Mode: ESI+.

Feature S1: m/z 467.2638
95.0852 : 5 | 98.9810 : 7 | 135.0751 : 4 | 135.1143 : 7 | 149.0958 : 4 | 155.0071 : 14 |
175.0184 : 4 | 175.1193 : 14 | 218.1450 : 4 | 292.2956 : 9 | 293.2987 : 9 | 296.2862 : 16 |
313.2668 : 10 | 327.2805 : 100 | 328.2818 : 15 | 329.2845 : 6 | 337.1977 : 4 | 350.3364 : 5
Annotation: Tentative composition C25H39O8+. Much of the strong signal is not assigned to this ion. RT 6.7 min.

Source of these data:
Organism or sample type: Mus musculus
Acquired on: impact
Run details: extract: methanol-water (1:1); method: C18 RP-UHPLC, Bruker Maxis Impact, positive ESI; health: healthy; material: caecum tissue
Title: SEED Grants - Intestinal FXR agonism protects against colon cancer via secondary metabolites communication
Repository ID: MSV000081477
